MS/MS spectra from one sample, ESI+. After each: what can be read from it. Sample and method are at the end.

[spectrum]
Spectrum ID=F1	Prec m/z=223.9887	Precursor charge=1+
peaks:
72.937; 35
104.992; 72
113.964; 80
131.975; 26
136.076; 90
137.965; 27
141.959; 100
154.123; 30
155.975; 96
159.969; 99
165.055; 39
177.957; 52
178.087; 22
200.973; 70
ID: Reads as iron adduct ion (FeC7H8N2O3+). Estimated probability 0.93. RT = 1.2 min

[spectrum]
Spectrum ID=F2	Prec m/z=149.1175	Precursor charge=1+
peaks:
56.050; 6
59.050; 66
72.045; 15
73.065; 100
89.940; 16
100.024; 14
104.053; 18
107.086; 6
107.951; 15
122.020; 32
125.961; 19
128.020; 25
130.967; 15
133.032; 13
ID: C7H17O3+; most likely C7H16O3 as [M+H]+. No structure assigned. RT = 1.3 min

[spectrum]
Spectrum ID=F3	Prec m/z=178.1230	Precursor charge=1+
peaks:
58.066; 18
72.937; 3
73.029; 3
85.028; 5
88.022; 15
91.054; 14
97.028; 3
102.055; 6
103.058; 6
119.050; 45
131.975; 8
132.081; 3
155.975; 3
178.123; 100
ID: The ion is C11H16NO+. A better scan would help confirm this. Estimated probability 0.98. RT = 1.3 min.
Annotated peaks: 178.123 precursor; 132.081 C9H10N+ (loss of C2H6O); 119.050 C8H7O+ (loss of C3H9N); 91.054 C7H7+ (loss of C4H9NO); 58.066 C3H8N+
Structure candidates for C11H16NO [M]+, most likely first: trimethyl(phenacyl)azanium, C[N+](C)(C)CC(=O)c1ccccc1 (36%); (2-formylphenyl)methyl-trimethylazanium, C[N+](C)(C)Cc1ccccc1C=O (13%); (3-formylphenyl)methyl-trimethylazanium, C[N+](C)(C)Cc1cccc(C=O)c1 (9%); (4-formylphenyl)methyl-trimethylazanium, C[N+](C)(C)Cc1ccc(C=O)cc1 (3%); none of these (39%)

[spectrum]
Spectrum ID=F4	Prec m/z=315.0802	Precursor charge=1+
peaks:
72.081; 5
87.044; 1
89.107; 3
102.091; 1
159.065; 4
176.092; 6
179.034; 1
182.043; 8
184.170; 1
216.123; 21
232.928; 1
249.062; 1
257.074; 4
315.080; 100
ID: The ion is C10H16N2NaO8+. Estimated probability 1.00. RT = 1.3 min.
Annotated peaks: 315.080 precursor; 257.074 C8H14N2NaO6+ (loss of C2H2O2); 249.062 C9H13O8+ (loss of CH3N2Na); 182.043 C6H9NNaO4+; 179.034 C9H7O4+; 176.092 C7H14NO4+; 159.065 C7H11O4+; 102.091 C5H12NO+; 89.107 C4H13N2+; 87.044 C4H7O2+; 72.081 C4H10N+

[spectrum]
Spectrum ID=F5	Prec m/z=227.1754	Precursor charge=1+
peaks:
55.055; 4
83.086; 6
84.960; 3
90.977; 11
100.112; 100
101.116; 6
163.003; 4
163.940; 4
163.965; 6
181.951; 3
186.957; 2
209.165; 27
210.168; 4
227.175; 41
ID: Ion formula probably C12H23N2O2+. The call may need more than this one scan. Estimated probability 0.84. RT = 1.5 min.
Annotated peaks: 227.175 precursor; 209.165 C12H21N2O+ (loss of H2O); 100.112 C6H14N+; 83.086 C6H11+
Structure candidates for C12H22N2O2 [M+H]+, most likely first: 1,8-diazacyclotetradecane-2,7-dione, O=C1CCCCC(=O)NCCCCCCN1 (11%); none of these (89%)

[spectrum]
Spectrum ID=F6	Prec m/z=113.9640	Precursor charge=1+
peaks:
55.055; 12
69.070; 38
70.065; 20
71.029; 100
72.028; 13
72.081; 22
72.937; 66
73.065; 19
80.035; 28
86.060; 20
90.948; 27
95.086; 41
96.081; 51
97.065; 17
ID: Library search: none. No confident formula. RT = 1.5 min

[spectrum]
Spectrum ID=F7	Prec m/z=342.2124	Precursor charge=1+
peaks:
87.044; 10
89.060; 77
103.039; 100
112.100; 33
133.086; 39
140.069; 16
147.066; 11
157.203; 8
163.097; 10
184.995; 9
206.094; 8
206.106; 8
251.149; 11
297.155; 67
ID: C14H32NO8+; most likely C14H28O8 as [M+NH4]+. No structure assigned. Estimated probability 0.90. RT = 1.5 min.
Annotated peaks: 297.155 C12H25O8+ (loss of C2H7N); 251.149 C11H23O6+ (loss of C3H9NO2); 163.097 C7H15O4+; 147.066 C6H11O4+; 133.086 C6H13O3+; 103.039 C4H7O3+; 89.060 C4H9O2+; 87.044 C4H7O2+
Structure candidates for C14H28O8 [M+NH4]+, most likely first: CCOC(=O)COCCOCCOCCOCCOCCO (18%); none of these (82%)

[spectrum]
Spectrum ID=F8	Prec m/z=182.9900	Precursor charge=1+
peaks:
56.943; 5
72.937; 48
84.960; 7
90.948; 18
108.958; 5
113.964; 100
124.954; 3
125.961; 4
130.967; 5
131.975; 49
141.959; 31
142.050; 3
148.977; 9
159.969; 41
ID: Likely inorganic or metal-containing ion. Estimated probability 0.80. RT = 1.6 min

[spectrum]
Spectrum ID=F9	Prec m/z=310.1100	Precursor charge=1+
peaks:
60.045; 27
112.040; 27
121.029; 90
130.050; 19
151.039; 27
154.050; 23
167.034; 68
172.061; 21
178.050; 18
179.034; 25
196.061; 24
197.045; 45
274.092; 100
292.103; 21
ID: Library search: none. No confident formula. Fragments with one fitting formula: 172.061 C7H10NO4+, 154.050 C7H8NO3+, 130.050 C5H8NO3+, 112.040 C5H6NO2+, 60.045 C2H6NO+. RT = 1.7 min

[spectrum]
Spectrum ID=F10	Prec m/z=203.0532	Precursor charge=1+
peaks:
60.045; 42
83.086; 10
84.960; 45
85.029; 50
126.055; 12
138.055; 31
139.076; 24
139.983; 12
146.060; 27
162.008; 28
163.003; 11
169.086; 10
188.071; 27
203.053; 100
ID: Ion formula probably C6H12NaO6+. A better scan would help confirm this. Much of the strong signal is not assigned to this ion. RT = 1.7 min

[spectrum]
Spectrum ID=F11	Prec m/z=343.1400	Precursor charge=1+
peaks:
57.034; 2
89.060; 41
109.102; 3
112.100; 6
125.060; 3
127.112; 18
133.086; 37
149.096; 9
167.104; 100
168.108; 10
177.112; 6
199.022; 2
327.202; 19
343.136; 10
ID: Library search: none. No confident formula. Fragments with one fitting formula: 149.096 C10H13O+, 133.086 C6H13O3+, 127.112 C8H15O+, 89.060 C4H9O2+. Possible markers: 133.086 (polyethylene glycol unit), 89.060 (polyethylene glycol unit). RT = 1.8 min

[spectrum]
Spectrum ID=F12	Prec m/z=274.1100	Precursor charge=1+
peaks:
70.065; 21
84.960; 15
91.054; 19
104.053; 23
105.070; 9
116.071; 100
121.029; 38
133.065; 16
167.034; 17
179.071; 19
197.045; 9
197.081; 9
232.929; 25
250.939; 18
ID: Ion formula probably C12H20NO4S+. A better scan would help confirm this. Estimated probability 0.63. RT = 2.0 min.
Annotated peaks: 197.081 C10H13O4+ (loss of C2H7NS); 179.071 C10H11O3+ (loss of C2H9NOS); 167.034 C8H7O4+; 133.065 C9H9O+; 121.029 C7H5O2+; 116.071 C5H10NO2+; 105.070 C8H9+; 104.053 C4H10NS+; 91.054 C7H7+; 70.065 C4H8N+

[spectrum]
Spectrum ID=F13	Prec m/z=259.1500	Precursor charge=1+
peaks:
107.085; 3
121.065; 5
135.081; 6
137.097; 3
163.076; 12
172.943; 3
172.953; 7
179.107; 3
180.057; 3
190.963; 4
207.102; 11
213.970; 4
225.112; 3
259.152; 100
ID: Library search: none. No confident formula. Fragments with one fitting formula: 107.085 C8H11+. RT = 2.1 min

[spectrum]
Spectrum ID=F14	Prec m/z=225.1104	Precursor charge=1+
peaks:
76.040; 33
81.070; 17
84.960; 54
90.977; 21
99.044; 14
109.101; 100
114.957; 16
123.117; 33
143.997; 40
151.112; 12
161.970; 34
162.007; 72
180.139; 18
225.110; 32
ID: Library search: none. No confident formula. Fragments with one fitting formula: 151.112 C10H15O+, 123.117 C9H15+, 109.101 C8H13+, 99.044 C5H7O2+, 81.070 C6H9+, 76.040 C2H6NO2+. RT = 2.2 min

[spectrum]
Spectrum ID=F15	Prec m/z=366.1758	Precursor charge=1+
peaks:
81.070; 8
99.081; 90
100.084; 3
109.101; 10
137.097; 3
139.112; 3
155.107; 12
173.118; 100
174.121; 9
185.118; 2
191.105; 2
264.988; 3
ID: C15H28NO9+; most likely C15H24O9 as [M+NH4]+. No structure assigned. Estimated probability 0.79. RT = 2.4 min.
Annotated peaks: 173.118 C9H17O3+; 155.107 C9H15O2+; 109.101 C8H13+; 99.081 C6H11O+; 81.070 C6H9+
Structure candidates for C15H24O9 [M+NH4]+, most likely first: O=C(O)C1OC(OCC2COC3(CCCCC3)O2)C(O)C(O)C1O (9%); CCC1CCC(C(C)C(=O)OC2OC(C(=O)O)C(O)C(O)C2O)O1 (in silico) (7%); none of these (84%)

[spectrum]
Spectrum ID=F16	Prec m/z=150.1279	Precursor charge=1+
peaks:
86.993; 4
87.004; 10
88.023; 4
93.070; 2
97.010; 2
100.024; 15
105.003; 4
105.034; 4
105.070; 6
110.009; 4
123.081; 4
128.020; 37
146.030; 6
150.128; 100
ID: Ion formula probably C10H16N+. RT = 2.4 min

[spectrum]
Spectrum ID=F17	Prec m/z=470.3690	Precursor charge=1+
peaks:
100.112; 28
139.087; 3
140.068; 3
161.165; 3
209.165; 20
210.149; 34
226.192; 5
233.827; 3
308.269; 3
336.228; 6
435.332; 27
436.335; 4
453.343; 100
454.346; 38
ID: [M+NH4]+ of C24H44N4O4; best candidate, uncertain: O=C1CCCCC(=O)NCCCCCCNC(=O)CCCCC(=O)NCCCCCCN1. Estimated probability 0.64. RT = 2.5 min.
Annotated peaks: 453.343 C24H45N4O4+ (loss of NH3); 226.192 C12H24N3O+; 210.149 C12H20NO2+; 209.165 C12H21N2O+; 100.112 C6H14N+
Structure candidates for C24H44N4O4 [M+NH4]+, most likely first: O=C1CCCCC(=O)NCCCCCCNC(=O)CCCCC(=O)NCCCCCCN1 (64%); none of these (36%)

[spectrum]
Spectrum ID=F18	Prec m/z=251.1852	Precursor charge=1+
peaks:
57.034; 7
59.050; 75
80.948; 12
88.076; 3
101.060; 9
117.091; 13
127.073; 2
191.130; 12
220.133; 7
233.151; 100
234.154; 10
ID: The ion is C12H27O5+. A better scan would help confirm this. RT = 2.5 min

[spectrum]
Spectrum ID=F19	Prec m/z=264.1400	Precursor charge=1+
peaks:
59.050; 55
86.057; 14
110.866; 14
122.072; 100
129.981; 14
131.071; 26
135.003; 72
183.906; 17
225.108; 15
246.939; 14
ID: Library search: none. No confident formula. Fragments with one fitting formula: 131.071 C6H11O3+, 59.050 C3H7O+. RT = 2.5 min

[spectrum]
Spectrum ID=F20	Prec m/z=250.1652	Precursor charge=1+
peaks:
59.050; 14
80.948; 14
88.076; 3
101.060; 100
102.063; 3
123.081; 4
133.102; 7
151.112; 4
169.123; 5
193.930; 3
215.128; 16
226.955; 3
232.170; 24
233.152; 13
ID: Ion formula probably C11H24NO5+. Estimated probability 0.64. RT = 2.6 min.
Annotated peaks: 215.128 C11H19O4+ (loss of H2O + NH3); 169.123 C10H17O2+ (loss of CH7NO3); 151.112 C10H15O+ (loss of CH9NO4); 133.102 C10H13+; 123.081 C8H11O+; 101.060 C5H9O2+; 59.050 C3H7O+

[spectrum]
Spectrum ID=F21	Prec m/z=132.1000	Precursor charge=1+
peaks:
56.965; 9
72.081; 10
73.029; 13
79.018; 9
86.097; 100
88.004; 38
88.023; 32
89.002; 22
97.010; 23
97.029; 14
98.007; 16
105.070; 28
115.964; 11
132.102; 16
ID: The ion is C6H14NO2+. Much of the strong signal is not assigned to this ion. RT = 2.8 min

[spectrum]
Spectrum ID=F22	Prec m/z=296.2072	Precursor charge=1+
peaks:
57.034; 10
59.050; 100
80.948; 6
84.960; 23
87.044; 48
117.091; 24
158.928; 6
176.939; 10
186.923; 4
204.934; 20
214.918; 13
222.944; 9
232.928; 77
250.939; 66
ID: C13H30NO6+; most likely C13H26O6 as [M+NH4]+. No structure assigned. Much of the strong signal is not assigned to this ion. RT = 2.9 min

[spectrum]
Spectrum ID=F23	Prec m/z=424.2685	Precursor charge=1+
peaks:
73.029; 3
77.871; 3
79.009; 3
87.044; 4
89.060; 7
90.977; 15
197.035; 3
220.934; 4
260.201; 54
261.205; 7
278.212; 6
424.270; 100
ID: Ion formula probably C23H38NO6+. Estimated probability 0.62. RT = 3.0 min.
Annotated peaks: 424.270 precursor; 278.212 C17H28NO2+; 260.201 C17H26NO+; 87.044 C4H7O2+; 73.029 C3H5O2+

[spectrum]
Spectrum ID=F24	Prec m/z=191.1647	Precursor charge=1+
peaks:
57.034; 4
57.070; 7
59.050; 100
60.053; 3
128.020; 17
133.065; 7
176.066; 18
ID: C10H23O3+; most likely C10H22O3 as [M+H]+. No structure assigned. Estimated probability 0.89. RT = 3.3 min.
Annotated peaks: 59.050 C3H7O+; 57.070 C4H9+; 57.034 C3H5O+
Structure candidates for C10H22O3 [M+H]+, most likely first: 1-(1-butoxypropan-2-yloxy)propan-2-ol, CCCCOCC(C)OCC(C)O (27%); 2-(2-butoxypropoxy)propan-1-ol, CCCCOC(C)COC(C)CO (5%); 3-(3-butoxypropoxy)propan-1-ol, CCCCOCCCOCCCO (in silico) (3%); 1-(2-butoxypropoxy)propan-2-ol, CCCCOC(C)COCC(C)O (3%); none of these (62%)

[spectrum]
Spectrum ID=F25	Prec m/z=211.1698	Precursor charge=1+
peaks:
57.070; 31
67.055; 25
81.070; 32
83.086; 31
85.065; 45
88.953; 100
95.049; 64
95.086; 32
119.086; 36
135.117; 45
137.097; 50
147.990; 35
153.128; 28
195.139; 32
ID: Ion formula probably C13H23O2+. Estimated probability 0.73. RT = 3.5 min.
Annotated peaks: 195.139 C12H19O2+ (loss of CH4); 153.128 C10H17O+ (loss of C3H6O); 137.097 C9H13O+ (loss of C4H10O); 135.117 C10H15+ (loss of C3H8O2); 95.086 C7H11+; 95.049 C6H7O+; 85.065 C5H9O+; 83.086 C6H11+; 81.070 C6H9+; 67.055 C5H7+; 57.070 C4H9+

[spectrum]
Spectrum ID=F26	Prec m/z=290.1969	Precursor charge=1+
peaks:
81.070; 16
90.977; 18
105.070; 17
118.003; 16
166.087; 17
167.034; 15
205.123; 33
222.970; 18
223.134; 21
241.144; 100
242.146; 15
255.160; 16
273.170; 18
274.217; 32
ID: Ion formula probably C14H28NO5+. Estimated probability 0.55. RT = 3.6 min.
Annotated peaks: 273.170 C14H25O5+ (loss of NH3); 255.160 C14H23O4+ (loss of H2O + NH3); 241.144 C13H21O4+ (loss of CH7NO); 223.134 C13H19O3+ (loss of CH9NO2); 205.123 C13H17O2+ (loss of CH11NO3); 105.070 C8H9+; 81.070 C6H9+

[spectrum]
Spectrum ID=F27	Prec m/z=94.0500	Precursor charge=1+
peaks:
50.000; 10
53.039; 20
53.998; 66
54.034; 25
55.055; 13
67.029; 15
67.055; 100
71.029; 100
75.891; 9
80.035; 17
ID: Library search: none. No confident formula. RT = 3.6 min

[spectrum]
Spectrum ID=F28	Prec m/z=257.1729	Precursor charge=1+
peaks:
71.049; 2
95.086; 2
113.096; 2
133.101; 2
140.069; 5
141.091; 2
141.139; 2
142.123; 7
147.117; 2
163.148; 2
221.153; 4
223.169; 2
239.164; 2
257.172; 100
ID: The ion is C12H26NaO4+. This ion alone may not settle the call. RT = 3.7 min

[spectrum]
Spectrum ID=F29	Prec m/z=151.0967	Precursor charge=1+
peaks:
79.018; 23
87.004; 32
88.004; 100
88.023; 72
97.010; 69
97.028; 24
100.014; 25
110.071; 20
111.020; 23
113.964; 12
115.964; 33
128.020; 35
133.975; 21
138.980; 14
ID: The ion is C6H15O4+. Much of the strong signal is not assigned to this ion. RT = 3.8 min

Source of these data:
Source: Mus musculus
Acquired on: Q Exactive
Sample metadata: time: 10 weeks; material: blood plasma
Project: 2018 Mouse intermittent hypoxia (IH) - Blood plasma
